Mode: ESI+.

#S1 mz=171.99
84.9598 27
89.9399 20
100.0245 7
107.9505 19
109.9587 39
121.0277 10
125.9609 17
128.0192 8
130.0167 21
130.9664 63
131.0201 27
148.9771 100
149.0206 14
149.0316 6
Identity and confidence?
Reads as inorganic or metal-containing ion. This scan alone may not settle the call. Observed at 0.6 min.

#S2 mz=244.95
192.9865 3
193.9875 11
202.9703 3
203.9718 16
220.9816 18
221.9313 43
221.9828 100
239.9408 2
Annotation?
Reads as inorganic or metal-containing ion. Observed at 0.6 min.

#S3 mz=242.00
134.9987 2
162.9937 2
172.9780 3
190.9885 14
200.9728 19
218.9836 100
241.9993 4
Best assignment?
Reads as inorganic or metal-containing ion. Observed at 0.6 min.

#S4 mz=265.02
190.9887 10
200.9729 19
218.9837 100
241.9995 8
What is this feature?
Reads as inorganic or metal-containing ion. Observed at 0.6 min.

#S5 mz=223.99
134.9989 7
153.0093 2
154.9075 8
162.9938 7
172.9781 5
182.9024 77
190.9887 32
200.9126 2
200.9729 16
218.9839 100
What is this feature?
Reads as inorganic or metal-containing ion. Observed at 0.6 min.

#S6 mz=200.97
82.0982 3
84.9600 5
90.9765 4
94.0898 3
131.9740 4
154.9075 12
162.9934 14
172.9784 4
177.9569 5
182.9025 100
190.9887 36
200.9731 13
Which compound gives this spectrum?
Reads as inorganic or metal-containing ion. Observed at 0.6 min.

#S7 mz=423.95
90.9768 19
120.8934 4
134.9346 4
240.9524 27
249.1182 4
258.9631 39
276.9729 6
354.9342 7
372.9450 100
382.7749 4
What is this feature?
Reads as inorganic or metal-containing ion. Observed at 0.6 min.

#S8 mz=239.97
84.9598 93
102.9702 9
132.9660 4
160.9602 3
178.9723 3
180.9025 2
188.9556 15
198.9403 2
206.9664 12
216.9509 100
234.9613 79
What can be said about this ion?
Reads as inorganic or metal-containing ion. Observed at 0.6 min.

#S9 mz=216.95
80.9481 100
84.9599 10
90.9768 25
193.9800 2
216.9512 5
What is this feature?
Reads as inorganic or metal-containing ion. Observed at 0.6 min.

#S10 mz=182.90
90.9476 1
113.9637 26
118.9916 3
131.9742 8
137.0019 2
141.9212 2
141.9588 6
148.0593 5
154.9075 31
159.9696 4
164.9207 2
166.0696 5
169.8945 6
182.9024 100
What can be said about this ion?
Reads as inorganic or metal-containing ion. Observed at 0.6 min.

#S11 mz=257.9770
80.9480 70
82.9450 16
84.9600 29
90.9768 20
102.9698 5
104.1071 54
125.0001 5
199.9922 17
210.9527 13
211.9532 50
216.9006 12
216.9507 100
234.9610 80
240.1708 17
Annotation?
Reads as inorganic or metal-containing ion. Observed at 0.6 min.

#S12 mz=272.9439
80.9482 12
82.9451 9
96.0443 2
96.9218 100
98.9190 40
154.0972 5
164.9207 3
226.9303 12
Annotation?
Reads as inorganic or metal-containing ion. Observed at 0.6 min.

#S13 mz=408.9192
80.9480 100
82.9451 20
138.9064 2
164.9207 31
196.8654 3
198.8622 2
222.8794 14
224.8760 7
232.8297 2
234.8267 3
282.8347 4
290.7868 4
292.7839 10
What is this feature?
Reads as inorganic or metal-containing ion. Observed at 0.6 min.

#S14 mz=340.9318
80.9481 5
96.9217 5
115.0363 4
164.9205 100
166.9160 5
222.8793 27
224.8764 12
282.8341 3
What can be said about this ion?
Reads as inorganic or metal-containing ion. Observed at 0.6 min.

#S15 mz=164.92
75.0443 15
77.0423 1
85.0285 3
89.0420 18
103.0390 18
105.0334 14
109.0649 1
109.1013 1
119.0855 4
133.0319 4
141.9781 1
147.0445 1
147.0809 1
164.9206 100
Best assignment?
No formula scored well. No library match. Observed at 0.6 min.

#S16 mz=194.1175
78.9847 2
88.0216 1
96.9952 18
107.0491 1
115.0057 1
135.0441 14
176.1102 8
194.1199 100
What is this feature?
Low-mass fragments fit 107.0491 C7H7O+. No formula scored well. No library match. Observed at 0.6 min.

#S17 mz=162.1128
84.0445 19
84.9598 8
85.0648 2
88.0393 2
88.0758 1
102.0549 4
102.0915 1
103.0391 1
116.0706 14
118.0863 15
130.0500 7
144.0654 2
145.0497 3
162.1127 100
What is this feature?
Low-mass fragments fit 118.0863 C5H12NO2+, 116.0706 C5H10NO2+, 103.0391 C4H7O3+, 102.0915 C5H12NO+, 102.0549 C4H8NO2+, 88.0758 C4H10NO+, 88.0393 C3H6NO2+, 85.0648 C5H9O+. No formula scored well. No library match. Observed at 0.7 min.

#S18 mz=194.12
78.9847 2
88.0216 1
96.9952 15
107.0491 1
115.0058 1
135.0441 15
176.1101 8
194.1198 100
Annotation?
No formula scored well. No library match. Observed at 0.7 min.

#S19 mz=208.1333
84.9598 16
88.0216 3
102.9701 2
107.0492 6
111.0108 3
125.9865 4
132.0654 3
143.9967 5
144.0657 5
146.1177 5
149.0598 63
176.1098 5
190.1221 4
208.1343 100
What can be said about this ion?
Low-mass fragments fit 107.0492 C7H7O+. No formula scored well. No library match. Observed at 0.7 min.

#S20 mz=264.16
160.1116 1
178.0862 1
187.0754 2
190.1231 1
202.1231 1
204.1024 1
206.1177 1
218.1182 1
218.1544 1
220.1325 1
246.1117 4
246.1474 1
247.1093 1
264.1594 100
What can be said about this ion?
Low-mass fragments fit 160.1116 C11H14N+. No formula scored well. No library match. Observed at 0.7 min.

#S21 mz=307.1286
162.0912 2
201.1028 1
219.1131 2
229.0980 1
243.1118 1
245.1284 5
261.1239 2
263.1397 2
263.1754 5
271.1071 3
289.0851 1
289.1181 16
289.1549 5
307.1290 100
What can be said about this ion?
No formula scored well. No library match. Observed at 0.7 min.

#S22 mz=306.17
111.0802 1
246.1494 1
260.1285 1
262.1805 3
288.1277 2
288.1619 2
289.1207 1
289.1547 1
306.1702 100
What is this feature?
Low-mass fragments fit 111.0802 C7H11O+. No formula scored well. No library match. Observed at 0.7 min.

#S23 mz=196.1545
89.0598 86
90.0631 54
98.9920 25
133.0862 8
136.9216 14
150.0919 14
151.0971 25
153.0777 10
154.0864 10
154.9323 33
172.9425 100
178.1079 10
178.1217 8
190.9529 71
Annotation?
No formula scored well. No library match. Observed at 0.7 min.

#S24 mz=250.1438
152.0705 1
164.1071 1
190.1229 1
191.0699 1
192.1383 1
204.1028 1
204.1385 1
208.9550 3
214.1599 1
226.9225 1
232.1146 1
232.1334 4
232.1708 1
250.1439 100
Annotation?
Low-mass fragments fit 164.1071 C10H14NO+, 152.0705 C8H10NO2+. No formula scored well. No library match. Observed at 0.7 min.

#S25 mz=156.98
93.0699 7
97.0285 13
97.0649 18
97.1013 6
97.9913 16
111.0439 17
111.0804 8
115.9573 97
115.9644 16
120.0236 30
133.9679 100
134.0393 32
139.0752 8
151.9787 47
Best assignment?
No formula scored well. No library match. Observed at 0.8 min.

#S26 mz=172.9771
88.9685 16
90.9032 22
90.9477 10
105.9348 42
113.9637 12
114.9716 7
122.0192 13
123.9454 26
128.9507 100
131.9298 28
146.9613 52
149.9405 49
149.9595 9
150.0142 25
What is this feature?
Reads as inorganic or metal-containing ion. Observed at 0.8 min.

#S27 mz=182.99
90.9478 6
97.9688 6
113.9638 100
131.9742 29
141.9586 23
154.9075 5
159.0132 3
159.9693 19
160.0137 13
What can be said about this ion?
Reads as inorganic or metal-containing ion. Observed at 0.8 min.

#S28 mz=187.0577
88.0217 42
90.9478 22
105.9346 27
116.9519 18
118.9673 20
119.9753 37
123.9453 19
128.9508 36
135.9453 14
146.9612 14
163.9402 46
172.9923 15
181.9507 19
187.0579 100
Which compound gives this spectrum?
No formula scored well. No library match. Observed at 0.8 min.

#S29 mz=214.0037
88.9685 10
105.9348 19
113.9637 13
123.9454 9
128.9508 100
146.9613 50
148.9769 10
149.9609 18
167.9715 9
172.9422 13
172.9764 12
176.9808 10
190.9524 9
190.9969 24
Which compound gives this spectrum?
Reads as inorganic or metal-containing ion. Observed at 0.8 min.

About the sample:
Source given for the study: environmental samples
Instrument: Q Exactive
Study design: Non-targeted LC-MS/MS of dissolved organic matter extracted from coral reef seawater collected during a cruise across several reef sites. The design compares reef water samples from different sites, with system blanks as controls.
Sample: setting: coral reef; material: coral reef seawater dissolved organic matter; extract: PPL solid phase extraction
Data set: Coral Reef DOM - HRAMP
Tags: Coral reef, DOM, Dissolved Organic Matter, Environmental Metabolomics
